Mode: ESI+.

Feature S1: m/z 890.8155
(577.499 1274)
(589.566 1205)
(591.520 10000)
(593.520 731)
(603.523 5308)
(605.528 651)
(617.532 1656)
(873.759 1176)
Ion formula probably C56H108NO6+. This scan alone may not settle the call. Observed at 28.3 min.

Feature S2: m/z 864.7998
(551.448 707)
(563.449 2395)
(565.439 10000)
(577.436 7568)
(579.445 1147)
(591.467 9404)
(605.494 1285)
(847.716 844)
Ion formula C54H106NO6+; adduct and structure open. This scan alone may not settle the call. Much of the strong signal is not assigned to this ion. Observed at 28.3 min.

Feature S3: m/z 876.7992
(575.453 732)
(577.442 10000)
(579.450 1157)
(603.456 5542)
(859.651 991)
Ion formula probably C55H106NO6+. This scan alone may not settle the call. Much of the strong signal is not assigned to this ion. Observed at 28.4 min.

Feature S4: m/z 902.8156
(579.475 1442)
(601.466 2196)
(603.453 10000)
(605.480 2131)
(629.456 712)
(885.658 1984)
Ion formula C57H108NO6+; adduct and structure open. This scan alone may not settle the call. Much of the strong signal is not assigned to this ion. Observed at 28.4 min.

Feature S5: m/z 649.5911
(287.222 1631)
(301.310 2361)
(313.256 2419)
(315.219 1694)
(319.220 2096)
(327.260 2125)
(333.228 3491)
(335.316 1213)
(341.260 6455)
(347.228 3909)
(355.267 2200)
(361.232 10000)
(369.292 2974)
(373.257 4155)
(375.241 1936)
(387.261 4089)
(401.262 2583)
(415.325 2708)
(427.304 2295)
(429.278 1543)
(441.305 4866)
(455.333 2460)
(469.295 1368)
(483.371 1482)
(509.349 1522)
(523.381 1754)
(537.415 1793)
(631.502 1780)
Ion formula probably C45H77O2+. This scan alone may not settle the call. Much of the strong signal is not assigned to this ion. Observed at 28.4 min.

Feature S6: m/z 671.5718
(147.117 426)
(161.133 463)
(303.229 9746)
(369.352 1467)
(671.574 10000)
Tentatively the lipid CE 18:2 (C45H76O2, [M+Na]+). Observed at 28.4 min.

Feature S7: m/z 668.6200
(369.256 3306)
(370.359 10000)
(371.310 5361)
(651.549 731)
Ion formula probably C41H82NO5+. This scan alone may not settle the call. Much of the strong signal is not assigned to this ion. Observed at 28.4 min.

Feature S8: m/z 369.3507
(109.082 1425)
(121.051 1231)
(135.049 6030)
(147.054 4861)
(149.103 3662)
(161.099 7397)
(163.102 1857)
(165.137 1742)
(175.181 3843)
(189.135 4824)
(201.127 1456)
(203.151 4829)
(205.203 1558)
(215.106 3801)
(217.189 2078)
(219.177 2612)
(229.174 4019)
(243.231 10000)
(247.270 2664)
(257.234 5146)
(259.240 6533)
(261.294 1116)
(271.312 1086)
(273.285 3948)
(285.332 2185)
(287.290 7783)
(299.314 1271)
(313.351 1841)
Ion formula C27H45+; adduct and structure open. This scan alone may not settle the call. Much of the strong signal is not assigned to this ion. Observed at 28.5 min.

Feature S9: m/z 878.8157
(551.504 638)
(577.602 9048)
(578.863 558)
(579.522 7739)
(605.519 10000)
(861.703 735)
Ion formula C55H108NO6+; adduct and structure open. This scan alone may not settle the call. Observed at 28.5 min.

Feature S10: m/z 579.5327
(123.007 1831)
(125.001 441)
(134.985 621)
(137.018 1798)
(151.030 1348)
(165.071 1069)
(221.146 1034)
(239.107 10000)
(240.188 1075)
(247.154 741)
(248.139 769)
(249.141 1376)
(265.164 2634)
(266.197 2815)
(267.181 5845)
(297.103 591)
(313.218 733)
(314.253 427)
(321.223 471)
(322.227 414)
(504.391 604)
Ion formula C37H71O4+; adduct and structure open. This scan alone may not settle the call. Observed at 28.6 min.

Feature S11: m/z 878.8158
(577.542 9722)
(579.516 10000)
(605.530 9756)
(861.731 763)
Ion formula C55H108NO6+; adduct and structure open. This scan alone may not settle the call. Much of the strong signal is not assigned to this ion. Observed at 28.6 min.

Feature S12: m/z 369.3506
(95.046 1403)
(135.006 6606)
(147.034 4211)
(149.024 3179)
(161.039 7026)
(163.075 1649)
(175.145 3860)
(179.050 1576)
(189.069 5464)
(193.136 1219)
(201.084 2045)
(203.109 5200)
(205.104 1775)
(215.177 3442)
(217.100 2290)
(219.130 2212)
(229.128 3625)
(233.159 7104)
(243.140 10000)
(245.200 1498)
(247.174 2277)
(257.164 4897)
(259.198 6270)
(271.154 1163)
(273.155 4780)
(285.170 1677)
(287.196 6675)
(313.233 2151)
Ion formula C27H45+; adduct and structure open. This scan alone may not settle the call. Much of the strong signal is not assigned to this ion. Observed at 28.6 min.

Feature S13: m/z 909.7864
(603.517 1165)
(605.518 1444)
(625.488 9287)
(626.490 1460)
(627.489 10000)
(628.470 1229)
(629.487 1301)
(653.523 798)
Ion formula C57H106NaO6+; adduct and structure open. This scan alone may not settle the call. Much of the strong signal is not assigned to this ion. Observed at 28.7 min.

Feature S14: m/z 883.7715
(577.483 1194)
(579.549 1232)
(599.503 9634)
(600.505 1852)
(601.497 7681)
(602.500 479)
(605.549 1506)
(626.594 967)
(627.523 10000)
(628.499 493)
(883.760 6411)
Ion formula probably C55H104NaO6+. This scan alone may not settle the call. Observed at 28.7 min.

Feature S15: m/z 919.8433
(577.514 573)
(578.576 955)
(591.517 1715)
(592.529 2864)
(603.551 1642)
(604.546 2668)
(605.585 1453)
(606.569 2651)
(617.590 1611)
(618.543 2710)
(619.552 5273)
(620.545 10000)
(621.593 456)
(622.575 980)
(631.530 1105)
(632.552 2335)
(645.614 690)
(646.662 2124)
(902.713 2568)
Ion formula probably C57H111N2O6+. Another ion of the same compound would help confirm this. Observed at 28.7 min.

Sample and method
Instrument: LTQ Velos ETD
Study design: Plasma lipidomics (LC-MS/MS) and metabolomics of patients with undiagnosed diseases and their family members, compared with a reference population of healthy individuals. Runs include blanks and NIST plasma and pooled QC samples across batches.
Method: LC-MS/MS lipidomics, positive mode
Run type: pooled QC
Study: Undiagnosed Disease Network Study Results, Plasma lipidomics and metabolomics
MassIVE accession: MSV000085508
